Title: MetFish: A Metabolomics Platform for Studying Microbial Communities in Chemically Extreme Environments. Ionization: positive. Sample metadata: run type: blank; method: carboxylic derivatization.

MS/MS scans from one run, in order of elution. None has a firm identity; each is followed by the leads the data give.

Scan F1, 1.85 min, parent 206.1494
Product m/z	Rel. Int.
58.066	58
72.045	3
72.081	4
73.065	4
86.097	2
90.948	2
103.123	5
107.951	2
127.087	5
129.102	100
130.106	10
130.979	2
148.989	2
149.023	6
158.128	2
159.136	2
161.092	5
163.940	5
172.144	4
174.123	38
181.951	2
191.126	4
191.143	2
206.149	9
Mass differences fit CH4O to 174.123. Assigned ions: 174.123 C7H16N3O2+, 129.102 C6H13N2O+, 58.066 C3H8N+. Best ion formula, uncertain: C8H20N3O3+. Estimated probability 0.78.

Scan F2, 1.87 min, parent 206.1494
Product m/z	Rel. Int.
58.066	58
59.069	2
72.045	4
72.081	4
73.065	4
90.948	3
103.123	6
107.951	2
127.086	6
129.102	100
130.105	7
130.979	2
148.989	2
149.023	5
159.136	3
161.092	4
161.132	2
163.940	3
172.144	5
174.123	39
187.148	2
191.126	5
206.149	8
Mass differences fit CH4O to 174.123. Main product ions: 129.102 C6H13N2O+, 58.066 C3H8N+. Best ion formula, uncertain: C8H20N3O3+. Estimated probability 0.78.

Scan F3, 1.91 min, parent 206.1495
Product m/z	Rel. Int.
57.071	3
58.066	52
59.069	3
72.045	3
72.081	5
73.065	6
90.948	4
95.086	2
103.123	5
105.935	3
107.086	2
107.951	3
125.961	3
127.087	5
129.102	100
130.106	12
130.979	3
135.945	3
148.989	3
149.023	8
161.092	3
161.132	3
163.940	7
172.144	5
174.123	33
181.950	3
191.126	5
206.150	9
Mass differences fit CH4O to 174.123. Fragment formulas: 174.123 C7H16N3O2+, 129.102 C6H13N2O+, 127.087 C6H11N2O+, 103.123 C5H15N2+, 73.065 C4H9O+, 58.066 C3H8N+. Best ion formula, uncertain: C8H20N3O3+. Estimated probability 0.78.

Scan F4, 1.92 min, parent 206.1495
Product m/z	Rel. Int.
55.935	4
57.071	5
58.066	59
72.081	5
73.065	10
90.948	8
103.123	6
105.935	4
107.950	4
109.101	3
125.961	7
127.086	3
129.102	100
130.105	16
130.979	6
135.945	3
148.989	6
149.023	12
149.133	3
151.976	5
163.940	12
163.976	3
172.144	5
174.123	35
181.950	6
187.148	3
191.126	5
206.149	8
Mass differences fit CH4O to 174.123. Peaks explained: 174.123 C7H16N3O2+, 129.102 C6H13N2O+, 103.123 C5H15N2+, 73.065 C4H9O+, 72.081 C4H10N+, 58.066 C3H8N+. Best ion formula, uncertain: C8H20N3O3+. Estimated probability 0.78.

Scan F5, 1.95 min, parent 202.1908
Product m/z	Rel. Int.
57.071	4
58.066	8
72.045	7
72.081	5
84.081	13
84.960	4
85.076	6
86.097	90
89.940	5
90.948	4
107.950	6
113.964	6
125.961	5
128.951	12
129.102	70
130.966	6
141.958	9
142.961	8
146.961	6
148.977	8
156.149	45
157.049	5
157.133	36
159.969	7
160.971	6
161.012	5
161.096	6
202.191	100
Mass differences fit C2H7N to 157.133, C2H6O to 156.149. Main product ions: 156.149 C8H18N3+, 129.102 C6H13N2O+, 86.097 C5H12N+. Best ion formula, uncertain: C10H24N3O+. Estimated probability 0.81.

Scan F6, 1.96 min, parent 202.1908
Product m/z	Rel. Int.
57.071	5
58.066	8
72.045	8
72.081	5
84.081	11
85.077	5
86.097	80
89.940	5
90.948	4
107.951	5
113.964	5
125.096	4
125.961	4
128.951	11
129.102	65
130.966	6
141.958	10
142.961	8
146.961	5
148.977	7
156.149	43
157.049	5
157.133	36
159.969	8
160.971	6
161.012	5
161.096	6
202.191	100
Mass differences fit C2H7N to 157.133, C2H6O to 156.149. Fragments: 129.102 C6H13N2O+, 86.097 C5H12N+. Best ion formula, uncertain: C10H24N3O+. Estimated probability 0.81.

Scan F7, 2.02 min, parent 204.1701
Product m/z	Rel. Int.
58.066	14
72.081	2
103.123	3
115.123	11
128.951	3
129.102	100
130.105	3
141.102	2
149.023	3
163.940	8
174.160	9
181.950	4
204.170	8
Best ion formula, uncertain: C9H22N3O2+. The call may need more than this one scan. Estimated probability 0.71.
Candidates for C9H21N3O2 [M+H]+, with the chance of each: 8% NCCCCNCCCNC(=O)CO (in silico); 6% NCCCNCCCCNC(=O)CO (in silico); 86% not listed

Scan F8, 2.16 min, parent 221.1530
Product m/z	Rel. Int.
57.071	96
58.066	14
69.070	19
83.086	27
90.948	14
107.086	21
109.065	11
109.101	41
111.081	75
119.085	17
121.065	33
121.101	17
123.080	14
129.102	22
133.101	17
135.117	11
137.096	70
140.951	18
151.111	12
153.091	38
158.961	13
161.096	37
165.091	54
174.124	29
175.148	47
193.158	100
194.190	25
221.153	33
The ion at 111.081 would be the monomer if this is a proton-bound dimer. Mass differences fit CO to 193.158, CH2O2 to 175.148, C4H8 to 165.091, C5H8 to 153.091. Small ions: 137.096 C9H13O+, 121.065 C8H9O+, 111.081 C7H11O+, 109.101 C8H13+, 83.086 C6H11+.

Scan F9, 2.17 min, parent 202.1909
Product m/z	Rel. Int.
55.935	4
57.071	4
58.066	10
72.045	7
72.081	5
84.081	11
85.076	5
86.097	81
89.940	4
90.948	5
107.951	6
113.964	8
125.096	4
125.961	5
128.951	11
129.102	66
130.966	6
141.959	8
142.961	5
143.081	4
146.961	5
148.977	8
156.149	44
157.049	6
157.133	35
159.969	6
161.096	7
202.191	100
Mass differences fit C2H7N to 157.133, C2H6O to 156.149. Main product ions: 129.102 C6H13N2O+, 86.097 C5H12N+. Best ion formula, uncertain: C10H24N3O+. Estimated probability 0.81.

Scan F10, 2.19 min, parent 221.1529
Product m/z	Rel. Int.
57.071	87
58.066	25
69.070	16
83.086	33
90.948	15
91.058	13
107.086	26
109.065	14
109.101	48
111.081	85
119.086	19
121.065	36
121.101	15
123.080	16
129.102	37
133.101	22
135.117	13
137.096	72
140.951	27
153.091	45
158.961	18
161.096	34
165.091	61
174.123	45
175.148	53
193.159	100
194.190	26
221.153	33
The ion at 111.081 would be the monomer if this is a proton-bound dimer. Mass differences fit CO to 193.159, CH2O2 to 175.148, C4H8 to 165.091, C5H8 to 153.091. Small ions: 137.096 C9H13O+, 121.065 C8H9O+, 111.081 C7H11O+, 109.101 C8H13+, 57.071 C4H9+.

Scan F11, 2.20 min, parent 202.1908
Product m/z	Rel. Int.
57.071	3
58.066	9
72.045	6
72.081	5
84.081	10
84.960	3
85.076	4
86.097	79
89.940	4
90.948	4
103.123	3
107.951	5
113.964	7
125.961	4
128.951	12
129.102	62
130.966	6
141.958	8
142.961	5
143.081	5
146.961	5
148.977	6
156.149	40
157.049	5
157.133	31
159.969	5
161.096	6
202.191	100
Mass differences fit C2H7N to 157.133, C2H6O to 156.149. Assigned ions: 129.102 C6H13N2O+, 86.097 C5H12N+. Best ion formula, uncertain: C10H24N3O+. Estimated probability 0.81.

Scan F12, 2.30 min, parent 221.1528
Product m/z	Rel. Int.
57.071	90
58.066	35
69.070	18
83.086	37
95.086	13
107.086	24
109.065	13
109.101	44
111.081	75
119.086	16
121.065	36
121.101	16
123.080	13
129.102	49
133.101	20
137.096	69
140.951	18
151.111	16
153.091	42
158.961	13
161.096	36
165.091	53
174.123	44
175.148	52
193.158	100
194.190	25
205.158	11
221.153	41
The ion at 111.081 would be the monomer if this is a proton-bound dimer. Mass differences fit CO to 193.158, CH2O2 to 175.148, C4H8 to 165.091, C5H8 to 153.091. Small ions: 137.096 C9H13O+, 111.081 C7H11O+, 109.101 C8H13+, 83.086 C6H11+, 57.071 C4H9+.

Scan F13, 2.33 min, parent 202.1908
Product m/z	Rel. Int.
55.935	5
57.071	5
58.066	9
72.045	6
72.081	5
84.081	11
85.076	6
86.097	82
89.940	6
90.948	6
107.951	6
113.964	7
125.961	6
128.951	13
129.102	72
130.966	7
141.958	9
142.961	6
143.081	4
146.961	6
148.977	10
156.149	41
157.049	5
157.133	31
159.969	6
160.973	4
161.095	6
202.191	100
Mass differences fit C2H7N to 157.133, C2H6O to 156.149. Assigned ions: 129.102 C6H13N2O+, 86.097 C5H12N+. Best ion formula, uncertain: C10H24N3O+. Estimated probability 0.81.

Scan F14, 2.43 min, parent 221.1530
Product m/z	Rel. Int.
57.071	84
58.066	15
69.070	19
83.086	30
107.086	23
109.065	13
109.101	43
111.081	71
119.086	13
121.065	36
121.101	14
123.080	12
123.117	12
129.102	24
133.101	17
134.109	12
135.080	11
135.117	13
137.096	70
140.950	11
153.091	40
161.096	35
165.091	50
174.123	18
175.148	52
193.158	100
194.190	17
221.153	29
The ion at 111.081 would be the monomer if this is a proton-bound dimer. Mass differences fit CO to 193.158, CH2O2 to 175.148, C4H8 to 165.091, C5H8 to 153.091. Small ions: 137.096 C9H13O+, 121.065 C8H9O+, 111.081 C7H11O+, 109.101 C8H13+, 83.086 C6H11+.

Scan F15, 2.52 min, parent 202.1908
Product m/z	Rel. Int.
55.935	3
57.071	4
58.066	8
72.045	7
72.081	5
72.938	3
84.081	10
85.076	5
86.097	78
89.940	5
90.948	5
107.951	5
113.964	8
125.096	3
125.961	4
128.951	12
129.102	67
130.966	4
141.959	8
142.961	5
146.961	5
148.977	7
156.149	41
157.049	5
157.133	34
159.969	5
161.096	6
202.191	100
Mass differences fit C2H7N to 157.133, C2H6O to 156.149. Best ion formula, uncertain: C10H24N3O+. Estimated probability 0.81.

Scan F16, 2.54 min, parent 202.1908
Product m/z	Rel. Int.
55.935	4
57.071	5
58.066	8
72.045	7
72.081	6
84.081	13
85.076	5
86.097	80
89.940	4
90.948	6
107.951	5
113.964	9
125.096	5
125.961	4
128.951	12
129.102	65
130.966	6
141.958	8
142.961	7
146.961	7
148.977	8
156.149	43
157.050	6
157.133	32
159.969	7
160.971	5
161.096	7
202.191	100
Mass differences fit C2H7N to 157.133, C2H6O to 156.149. Fragment formulas: 129.102 C6H13N2O+, 86.097 C5H12N+. Best ion formula, uncertain: C10H24N3O+. Estimated probability 0.81.

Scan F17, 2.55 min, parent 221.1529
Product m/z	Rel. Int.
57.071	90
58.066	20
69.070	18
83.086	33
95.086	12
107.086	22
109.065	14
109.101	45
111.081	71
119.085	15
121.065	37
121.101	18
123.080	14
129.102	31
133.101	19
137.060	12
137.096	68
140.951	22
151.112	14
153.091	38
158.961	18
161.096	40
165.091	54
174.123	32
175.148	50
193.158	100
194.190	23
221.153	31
The ion at 111.081 would be the monomer if this is a proton-bound dimer. Mass differences fit CO to 193.158, CH2O2 to 175.148, C4H8 to 165.091, C5H8 to 153.091. Small ions: 137.096 C9H13O+, 121.065 C8H9O+, 111.081 C7H11O+, 109.101 C8H13+, 57.071 C4H9+.

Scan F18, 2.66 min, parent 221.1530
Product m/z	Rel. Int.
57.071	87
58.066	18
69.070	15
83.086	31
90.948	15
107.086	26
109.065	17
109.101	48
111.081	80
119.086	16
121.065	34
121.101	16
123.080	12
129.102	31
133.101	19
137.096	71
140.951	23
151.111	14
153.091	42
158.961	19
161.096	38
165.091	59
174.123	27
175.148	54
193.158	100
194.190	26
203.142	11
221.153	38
The ion at 111.081 would be the monomer if this is a proton-bound dimer. Mass differences fit CO to 193.158, CH2O2 to 175.148, C4H8 to 165.091, C5H8 to 153.091. Small ions: 137.096 C9H13O+, 121.065 C8H9O+, 111.081 C7H11O+, 109.101 C8H13+, 57.071 C4H9+.

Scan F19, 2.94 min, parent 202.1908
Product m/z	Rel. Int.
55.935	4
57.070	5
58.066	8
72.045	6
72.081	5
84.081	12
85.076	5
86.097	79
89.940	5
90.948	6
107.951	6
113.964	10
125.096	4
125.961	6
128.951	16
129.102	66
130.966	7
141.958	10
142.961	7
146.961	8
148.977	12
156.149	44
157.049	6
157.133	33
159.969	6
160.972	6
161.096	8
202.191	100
Mass differences fit C2H7N to 157.133, C2H6O to 156.149. Assigned ions: 157.133 C8H17N2O+, 156.149 C8H18N3+, 129.102 C6H13N2O+, 86.097 C5H12N+, 84.081 C5H10N+, 58.066 C3H8N+. Best ion formula, uncertain: C10H24N3O+. Estimated probability 0.81.
